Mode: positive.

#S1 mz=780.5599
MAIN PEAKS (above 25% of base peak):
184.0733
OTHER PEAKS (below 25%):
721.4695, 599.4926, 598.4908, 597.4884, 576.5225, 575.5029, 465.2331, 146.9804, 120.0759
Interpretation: Tentative composition C42H80NNaO8P+. Class: Glycerophospholipids. (p = 0.62). Retention 364 s.
Annotated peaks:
  721.4695 C39H71NaO8P+ (C3H9N lost)
  465.2331 C23H39NaO6P+
  146.9804 C2H5NaO4P+

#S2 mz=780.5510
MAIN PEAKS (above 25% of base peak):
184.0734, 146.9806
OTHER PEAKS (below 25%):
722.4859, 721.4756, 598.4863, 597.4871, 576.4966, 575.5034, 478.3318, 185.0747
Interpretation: Tentative composition C42H80NNaO8P+. Class: Glycerophospholipids. (p = 0.62). Retention 377 s.
Annotated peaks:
  721.4756 C39H71NaO8P+ (C3H9N lost)
  146.9806 C2H5NaO4P+

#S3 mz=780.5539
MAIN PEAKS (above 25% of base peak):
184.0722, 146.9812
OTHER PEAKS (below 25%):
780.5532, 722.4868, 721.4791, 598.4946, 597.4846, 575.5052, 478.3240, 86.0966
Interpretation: Tentative composition C42H80NNaO8P+. Class: Glycerophospholipids. (p = 0.62). Retention 379 s.
Annotated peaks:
  780.5532 C42H80NNaO8P+ precursor
  721.4791 C39H71NaO8P+ (C3H9N lost)
  575.5052 C37H67O4+
  146.9812 C2H5NaO4P+
  86.0966 C5H12N+

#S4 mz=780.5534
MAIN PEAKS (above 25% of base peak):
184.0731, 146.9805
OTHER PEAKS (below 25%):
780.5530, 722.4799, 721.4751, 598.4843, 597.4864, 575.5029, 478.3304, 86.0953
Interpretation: Tentative composition C42H80NNaO8P+. Class: Glycerophospholipids. (p = 0.62). Retention 393 s.
Annotated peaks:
  780.5530 C42H80NNaO8P+ precursor
  721.4751 C39H71NaO8P+ (C3H9N lost)
  146.9805 C2H5NaO4P+
  86.0953 C5H12N+

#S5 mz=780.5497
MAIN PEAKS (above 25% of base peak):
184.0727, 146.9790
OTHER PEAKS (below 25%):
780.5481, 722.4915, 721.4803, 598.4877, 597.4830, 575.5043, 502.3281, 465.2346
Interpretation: Tentative composition C42H80NNaO8P+. Class: Glycerophospholipids. (p = 0.62). Retention 395 s.
Annotated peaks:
  780.5481 C42H80NNaO8P+ precursor
  721.4803 C39H71NaO8P+ (C3H9N lost)
  465.2346 C23H39NaO6P+

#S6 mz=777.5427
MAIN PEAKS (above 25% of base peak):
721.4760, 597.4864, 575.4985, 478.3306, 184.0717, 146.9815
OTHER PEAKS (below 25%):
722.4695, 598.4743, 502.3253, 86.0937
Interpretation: Mass differences fit C4H8 to 721.4760. Retention 405 s.

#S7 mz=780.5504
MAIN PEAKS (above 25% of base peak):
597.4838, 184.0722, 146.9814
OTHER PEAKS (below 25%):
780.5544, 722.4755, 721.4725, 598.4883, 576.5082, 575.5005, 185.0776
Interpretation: Tentative composition C42H80NNaO8P+. Class: Glycerophospholipids. (p = 0.62). Retention 411 s.
Annotated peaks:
  780.5544 C42H80NNaO8P+ precursor
  722.4755 C38H70NNaO8P+ (C4H10 lost)
  721.4725 C39H71NaO8P+ (C3H9N lost)
  146.9814 C2H5NaO4P+

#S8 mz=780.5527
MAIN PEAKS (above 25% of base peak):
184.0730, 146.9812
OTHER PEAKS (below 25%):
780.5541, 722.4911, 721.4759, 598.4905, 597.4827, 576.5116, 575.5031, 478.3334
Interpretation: Tentative composition C42H80NNaO8P+. Class: Glycerophospholipids. (p = 0.62). Retention 416 s.
Annotated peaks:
  780.5541 C42H80NNaO8P+ precursor
  721.4759 C39H71NaO8P+ (C3H9N lost)
  146.9812 C2H5NaO4P+

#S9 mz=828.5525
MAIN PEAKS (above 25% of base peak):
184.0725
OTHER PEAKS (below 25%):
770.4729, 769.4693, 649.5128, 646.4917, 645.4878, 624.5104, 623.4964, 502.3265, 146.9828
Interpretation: Tentative composition C46H80NNaO8P+. Class: Glycerophospholipids. (p = 0.89). Retention 423 s.
Annotated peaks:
  769.4693 C43H71NaO8P+ (C3H9N lost)
  146.9828 C4H4O4P+

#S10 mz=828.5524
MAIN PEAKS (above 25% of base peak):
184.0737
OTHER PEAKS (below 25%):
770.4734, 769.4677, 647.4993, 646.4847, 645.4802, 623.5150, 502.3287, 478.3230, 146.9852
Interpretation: Tentative composition C46H80NNaO8P+. Class: Glycerophospholipids. (p = 0.89). Retention 428 s.
Annotated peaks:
  770.4734 C42H70NNaO8P+ (C4H10 lost)
  769.4677 C43H71NaO8P+ (C3H9N lost)

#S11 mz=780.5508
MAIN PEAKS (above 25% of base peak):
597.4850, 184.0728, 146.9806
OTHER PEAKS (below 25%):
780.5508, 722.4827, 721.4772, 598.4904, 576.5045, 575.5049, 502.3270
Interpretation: Tentative composition C42H80NNaO8P+. Class: Glycerophospholipids. (p = 0.62). Retention 442 s.
Annotated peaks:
  780.5508 C42H80NNaO8P+ precursor
  721.4772 C39H71NaO8P+ (C3H9N lost)
  575.5049 C37H67O4+
  146.9806 C2H5NaO4P+

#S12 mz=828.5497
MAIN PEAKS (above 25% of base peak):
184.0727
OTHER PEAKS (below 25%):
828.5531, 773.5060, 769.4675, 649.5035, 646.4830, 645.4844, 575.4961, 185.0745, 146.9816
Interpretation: Tentative composition C46H80NNaO8P+. Class: Glycerophospholipids. (p = 0.89). Retention 460 s.
Annotated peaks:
  828.5531 C46H80NNaO8P+ precursor
  769.4675 C43H71NaO8P+ (C3H9N lost)
  146.9816 C2H5NaO4P+

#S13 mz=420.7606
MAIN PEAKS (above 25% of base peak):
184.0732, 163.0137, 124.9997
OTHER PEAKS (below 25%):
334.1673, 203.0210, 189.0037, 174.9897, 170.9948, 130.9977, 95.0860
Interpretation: Low-mass fragments fit 95.0860 C7H11+. Retention 498 s.

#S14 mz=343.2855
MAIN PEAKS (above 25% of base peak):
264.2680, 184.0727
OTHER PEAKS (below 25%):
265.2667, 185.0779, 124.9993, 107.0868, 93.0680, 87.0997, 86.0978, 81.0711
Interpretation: Candidate ion formulas, none certain: C21H35N4+ (57% of fragment height). Retention 499 s.

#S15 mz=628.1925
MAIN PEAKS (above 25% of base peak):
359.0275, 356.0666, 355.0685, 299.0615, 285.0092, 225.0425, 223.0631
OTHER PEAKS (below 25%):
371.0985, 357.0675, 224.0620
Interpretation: Likely siloxane background ion. (p = 0.95). Retention 526 s.

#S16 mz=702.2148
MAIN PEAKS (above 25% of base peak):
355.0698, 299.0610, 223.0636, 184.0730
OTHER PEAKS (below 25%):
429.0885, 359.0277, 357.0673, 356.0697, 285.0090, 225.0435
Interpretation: Likely siloxane background ion. (p = 0.95). Retention 556 s.

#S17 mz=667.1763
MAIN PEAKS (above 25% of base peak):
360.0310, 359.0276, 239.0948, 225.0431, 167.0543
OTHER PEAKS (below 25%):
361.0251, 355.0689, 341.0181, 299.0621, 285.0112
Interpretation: Likely siloxane background ion. (p = 0.95). Retention 557 s.

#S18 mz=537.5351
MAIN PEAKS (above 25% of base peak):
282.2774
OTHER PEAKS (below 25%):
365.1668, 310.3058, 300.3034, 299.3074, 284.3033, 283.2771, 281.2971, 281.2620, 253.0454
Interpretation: [M+H]+ of C34H68N2O2; a weak lead is N-[2-(hexadecanoylamino)ethyl]hexadecanamide, CCCCCCCCCCCCCCCC(=O)NCCNC(=O)CCCCCCCCCCCCCCC or something close to it. Class: Fatty Acyls. (p = 0.52). Retention 587 s.
Candidates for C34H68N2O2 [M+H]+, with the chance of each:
  0.45 N-[2-(hexadecanoylamino)ethyl]hexadecanamide, CCCCCCCCCCCCCCCC(=O)NCCNC(=O)CCCCCCCCCCCCCCC
  0.55 something else
Annotated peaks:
  299.3074 C18H39N2O+
  282.2774 C18H36NO+

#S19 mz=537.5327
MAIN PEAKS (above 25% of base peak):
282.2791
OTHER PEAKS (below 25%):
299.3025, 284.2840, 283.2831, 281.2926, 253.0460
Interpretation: [M+H]+ of C34H68N2O2; a weak lead is N-[2-(hexadecanoylamino)ethyl]hexadecanamide, CCCCCCCCCCCCCCCC(=O)NCCNC(=O)CCCCCCCCCCCCCCC or something close to it. Class: Fatty Acyls. (p = 0.68). Retention 588 s.
Candidates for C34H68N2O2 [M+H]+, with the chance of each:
  0.68 N-[2-(hexadecanoylamino)ethyl]hexadecanamide, CCCCCCCCCCCCCCCC(=O)NCCNC(=O)CCCCCCCCCCCCCCC
  0.32 something else
Annotated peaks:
  299.3025 C18H39N2O+
  282.2791 C18H36NO+
  281.2926 C18H37N2+

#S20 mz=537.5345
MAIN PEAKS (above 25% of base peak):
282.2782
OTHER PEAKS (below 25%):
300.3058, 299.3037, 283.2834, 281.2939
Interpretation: [M+H]+ of C34H68N2O2; a weak lead is N-[2-(hexadecanoylamino)ethyl]hexadecanamide, CCCCCCCCCCCCCCCC(=O)NCCNC(=O)CCCCCCCCCCCCCCC or something close to it. Class: Fatty Acyls. (p = 0.68). Retention 590 s.
Candidates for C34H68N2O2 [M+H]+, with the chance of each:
  0.68 N-[2-(hexadecanoylamino)ethyl]hexadecanamide, CCCCCCCCCCCCCCCC(=O)NCCNC(=O)CCCCCCCCCCCCCCC
  0.32 something else
Annotated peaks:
  299.3037 C18H39N2O+
  282.2782 C18H36NO+
  281.2939 C18H37N2+

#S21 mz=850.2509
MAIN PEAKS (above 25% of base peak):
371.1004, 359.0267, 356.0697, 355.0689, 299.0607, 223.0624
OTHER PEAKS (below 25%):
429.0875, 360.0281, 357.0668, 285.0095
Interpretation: Likely siloxane background ion. (p = 0.95). Retention 603 s.

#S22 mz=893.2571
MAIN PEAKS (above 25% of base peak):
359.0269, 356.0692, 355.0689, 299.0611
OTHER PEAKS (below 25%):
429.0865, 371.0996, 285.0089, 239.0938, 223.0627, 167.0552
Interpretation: Likely siloxane background ion. (p = 0.95). Retention 603 s.

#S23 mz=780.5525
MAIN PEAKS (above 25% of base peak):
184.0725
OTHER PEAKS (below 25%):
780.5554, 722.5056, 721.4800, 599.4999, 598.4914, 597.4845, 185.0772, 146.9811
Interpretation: Tentative composition C42H80NNaO8P+. Class: Glycerophospholipids. (p = 0.62). Retention 612 s.
Annotated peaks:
  780.5554 C42H80NNaO8P+ precursor
  721.4800 C39H71NaO8P+ (C3H9N lost)
  146.9811 C2H5NaO4P+

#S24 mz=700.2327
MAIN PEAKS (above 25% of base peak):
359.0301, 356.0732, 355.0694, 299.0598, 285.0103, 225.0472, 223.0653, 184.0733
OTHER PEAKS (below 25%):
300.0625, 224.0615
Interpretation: Likely siloxane background ion. (p = 0.95). Retention 619 s.

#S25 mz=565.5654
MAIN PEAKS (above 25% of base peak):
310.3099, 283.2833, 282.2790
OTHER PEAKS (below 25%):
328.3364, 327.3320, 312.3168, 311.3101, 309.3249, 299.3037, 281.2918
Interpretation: [M+H]+ of C36H72N2O2; probably N-[2-(hexadecanoylamino)ethyl]octadecanamide, CCCCCCCCCCCCCCCCCC(=O)NCCNC(=O)CCCCCCCCCCCCCCC or a near isomer. Class: Fatty Acyls. (p = 0.73). Retention 622 s.
Candidates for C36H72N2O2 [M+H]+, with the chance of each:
  0.73 N-[2-(hexadecanoylamino)ethyl]octadecanamide, CCCCCCCCCCCCCCCCCC(=O)NCCNC(=O)CCCCCCCCCCCCCCC
  0.27 something else
Annotated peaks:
  310.3099 C20H40NO+
  309.3249 C20H41N2+
  299.3037 C18H39N2O+
  282.2790 C18H36NO+
  281.2918 C18H37N2+

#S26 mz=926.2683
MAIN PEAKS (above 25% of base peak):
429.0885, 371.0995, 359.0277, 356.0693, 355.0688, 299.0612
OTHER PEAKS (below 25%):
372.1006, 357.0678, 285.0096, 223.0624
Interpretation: Likely siloxane background ion. (p = 0.95). Retention 624 s.

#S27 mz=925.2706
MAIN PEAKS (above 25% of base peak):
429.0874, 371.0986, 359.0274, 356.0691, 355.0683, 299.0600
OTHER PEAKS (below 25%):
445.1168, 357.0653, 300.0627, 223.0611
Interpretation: Likely siloxane background ion. (p = 0.95). Retention 627 s.

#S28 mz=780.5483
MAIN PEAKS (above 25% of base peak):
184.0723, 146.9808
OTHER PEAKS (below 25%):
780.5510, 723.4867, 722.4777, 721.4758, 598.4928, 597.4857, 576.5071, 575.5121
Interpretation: Tentative composition C42H80NNaO8P+. Class: Glycerophospholipids. (p = 0.62). Retention 627 s.
Annotated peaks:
  780.5510 C42H80NNaO8P+ precursor
  723.4867 C39H73NaO8P+ (C3H7N lost)
  721.4758 C39H71NaO8P+ (C3H9N lost)
  146.9808 C2H5NaO4P+

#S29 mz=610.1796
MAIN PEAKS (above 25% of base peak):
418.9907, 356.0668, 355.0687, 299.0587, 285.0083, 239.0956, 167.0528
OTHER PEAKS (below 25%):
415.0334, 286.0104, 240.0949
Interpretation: Likely siloxane background ion. A better scan would help confirm this. (p = 0.93). Retention 629 s.

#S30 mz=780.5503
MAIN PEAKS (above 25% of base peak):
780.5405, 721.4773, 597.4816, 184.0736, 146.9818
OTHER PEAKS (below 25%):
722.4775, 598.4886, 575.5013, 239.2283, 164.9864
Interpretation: Tentative composition C42H80NNaO8P+. Class: Glycerophospholipids. (p = 0.62). Retention 635 s.
Annotated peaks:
  780.5405 C42H80NNaO8P+ precursor
  722.4775 C38H70NNaO8P+ (C4H10 lost)
  721.4773 C39H71NaO8P+ (C3H9N lost)
  146.9818 C2H5NaO4P+

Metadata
Instrument: maXis
Run type: blank
Project: S aureus infection biomarkers
MassIVE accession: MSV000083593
